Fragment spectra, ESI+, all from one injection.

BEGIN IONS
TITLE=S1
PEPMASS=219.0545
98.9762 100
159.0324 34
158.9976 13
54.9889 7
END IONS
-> Reads as metal adduct ion. Estimated probability 0.60. Retention time: 8.0 min.

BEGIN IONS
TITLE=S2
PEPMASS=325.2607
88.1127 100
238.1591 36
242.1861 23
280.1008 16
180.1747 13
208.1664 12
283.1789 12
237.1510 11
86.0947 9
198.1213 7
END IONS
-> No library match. Formula candidates: C22H33N2+, score 0.11. Small ions: 88.1127 C5H14N+. Retention time: 8.0 min.

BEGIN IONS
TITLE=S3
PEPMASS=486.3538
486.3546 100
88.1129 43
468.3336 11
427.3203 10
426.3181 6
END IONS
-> Tentative composition C28H49NNaO4+. Another ion of the same compound would help confirm this. Estimated probability 0.81. Retention time: 8.2 min.
Fragment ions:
- 486.3546 precursor
- 88.1129 C5H14N+

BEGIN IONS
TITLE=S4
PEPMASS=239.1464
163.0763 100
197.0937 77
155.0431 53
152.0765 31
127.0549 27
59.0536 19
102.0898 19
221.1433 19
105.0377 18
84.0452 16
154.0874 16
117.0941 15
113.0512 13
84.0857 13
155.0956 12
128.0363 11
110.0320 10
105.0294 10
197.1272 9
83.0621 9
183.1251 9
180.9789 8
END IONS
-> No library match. Formula: undetermined. Retention time: 8.2 min.

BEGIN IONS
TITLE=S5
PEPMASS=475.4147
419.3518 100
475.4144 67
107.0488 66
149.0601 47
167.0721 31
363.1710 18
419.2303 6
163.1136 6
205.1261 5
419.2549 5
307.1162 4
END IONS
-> Ion C31H55O3+, likely [M+H]+ of C31H54O3; structure open. This scan alone may not settle the call. Estimated probability 0.83. Retention time: 8.2 min.
Fragment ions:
- 475.4144 precursor
- 419.3518 C27H47O3+ (loss of C4H8)
- 149.0601 C9H9O2+
- 107.0488 C7H7O+
Structure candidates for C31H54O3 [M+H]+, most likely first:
- octadecyl 3-(3-tert-butyl-4-hydroxyphenyl)propanoate, CCCCCCCCCCCCCCCCCCOC(=O)CCc1ccc(O)c(C(C)(C)C)c1: 0.37
- tetradecyl 3-(3,5-ditert-butyl-4-hydroxyphenyl)propanoate, CCCCCCCCCCCCCCOC(=O)CCc1cc(C(C)(C)C)c(O)c(C(C)(C)C)c1: 0.08
- octadecyl 3-(3-butan-2-yl-4-hydroxyphenyl)propanoate, CCCCCCCCCCCCCCCCCCOC(=O)CCc1ccc(O)c(C(C)CC)c1: 0.06
- octadecyl 3-(2-tert-butyl-4-hydroxyphenyl)propanoate, CCCCCCCCCCCCCCCCCCOC(=O)CCc1ccc(O)cc1C(C)(C)C: 0.05
- CC(C)CCCCCCCCCCCOC(=O)CCc1cc(C(C)(C)C)c(O)c(C(C)(C)C)c1: 0.03
- not listed: 0.41

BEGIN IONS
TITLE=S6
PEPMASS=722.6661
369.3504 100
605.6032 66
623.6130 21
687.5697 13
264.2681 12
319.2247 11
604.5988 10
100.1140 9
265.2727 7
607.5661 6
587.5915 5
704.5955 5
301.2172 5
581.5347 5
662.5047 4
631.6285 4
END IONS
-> Tentative composition C45H88NO5+. Estimated probability 0.57. Retention time: 8.4 min.
Fragment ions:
- 623.6130 C44H79O+ (loss of CH9NO4)
- 607.5661 C39H75O4+ (loss of C6H13NO)
- 605.6032 C44H77+ (loss of CH11NO5)
- 604.5988 C44H76+•
- 369.3504 C27H45+
- 301.2172 C20H29O2+
- 264.2681 C18H34N+

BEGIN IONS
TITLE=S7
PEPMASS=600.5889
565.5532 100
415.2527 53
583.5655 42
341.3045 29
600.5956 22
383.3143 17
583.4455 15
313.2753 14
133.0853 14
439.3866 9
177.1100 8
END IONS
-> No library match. Formula: undetermined. Losses from the precursor: NH3 to 583.5655, H2O + NH3 to 565.5532. Retention time: 8.9 min.

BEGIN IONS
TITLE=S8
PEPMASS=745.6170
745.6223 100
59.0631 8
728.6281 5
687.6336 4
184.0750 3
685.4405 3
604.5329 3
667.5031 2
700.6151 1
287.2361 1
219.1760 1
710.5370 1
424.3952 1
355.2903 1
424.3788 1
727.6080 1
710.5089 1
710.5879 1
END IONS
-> Tentative composition C42H86N2O6P+. Retention time: 9.0 min.

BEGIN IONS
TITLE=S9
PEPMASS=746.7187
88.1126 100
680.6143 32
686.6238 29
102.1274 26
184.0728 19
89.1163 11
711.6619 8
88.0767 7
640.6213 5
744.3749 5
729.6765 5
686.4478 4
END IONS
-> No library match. Formula: undetermined. Small ions: 102.1274 C6H16N+, 88.1126 C5H14N+, 88.0767 C4H10NO+. Retention time: 9.3 min.

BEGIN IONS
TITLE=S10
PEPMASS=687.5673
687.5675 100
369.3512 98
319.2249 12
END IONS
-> Tentative composition C47H75O3+. Another ion of the same compound would help confirm this. Estimated probability 0.70. Retention time: 9.5 min.
Fragment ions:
- 687.5675 precursor
- 369.3512 C27H45+

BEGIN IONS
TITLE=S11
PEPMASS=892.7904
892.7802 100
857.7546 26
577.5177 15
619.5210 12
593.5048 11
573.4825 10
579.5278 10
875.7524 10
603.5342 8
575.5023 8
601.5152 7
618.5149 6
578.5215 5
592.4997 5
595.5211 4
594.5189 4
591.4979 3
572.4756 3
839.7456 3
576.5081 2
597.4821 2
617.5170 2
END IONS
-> Ion formula C55H106NO7+; adduct and structure open. Retention time: 9.5 min.

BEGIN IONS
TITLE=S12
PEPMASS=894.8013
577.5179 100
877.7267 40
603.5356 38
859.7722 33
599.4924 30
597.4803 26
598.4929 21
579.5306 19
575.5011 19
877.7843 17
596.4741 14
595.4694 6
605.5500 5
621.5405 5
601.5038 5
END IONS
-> Tentative composition C55H106NO7+. Retention time: 9.6 min.

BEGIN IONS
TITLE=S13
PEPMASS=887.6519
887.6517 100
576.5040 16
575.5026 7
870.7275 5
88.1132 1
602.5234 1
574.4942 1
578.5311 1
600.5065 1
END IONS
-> Tentative composition C55H92KO6+. Retention time: 9.7 min.
Fragment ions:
- 887.6517 precursor
- 576.5040 C39H69K+•
- 575.5026 C37H67O4+

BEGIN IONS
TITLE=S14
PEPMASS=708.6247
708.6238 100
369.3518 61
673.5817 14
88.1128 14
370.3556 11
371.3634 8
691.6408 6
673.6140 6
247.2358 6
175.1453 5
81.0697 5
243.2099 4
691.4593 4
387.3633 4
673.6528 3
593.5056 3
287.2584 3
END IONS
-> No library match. Formula: undetermined. Small ions: 88.1128 C5H14N+, 81.0697 C6H9+. Retention time: 9.8 min.

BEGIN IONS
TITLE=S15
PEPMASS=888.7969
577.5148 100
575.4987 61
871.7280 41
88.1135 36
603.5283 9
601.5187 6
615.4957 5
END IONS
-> Ion formula C56H106NO6+; adduct and structure open. This scan alone may not settle the call. Retention time: 9.9 min.

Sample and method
Source: Rattus norvegicus
Sample: sex: Male; time: 126 week of age; strain: high capacity runner (HCR); material: plasma; method: RP LC-QTOF; treatment: untrained control
Dataset: Metabolomics Workbench ST000759 - GNPS - Age and exercise effect on metabolomics in rats
Accession: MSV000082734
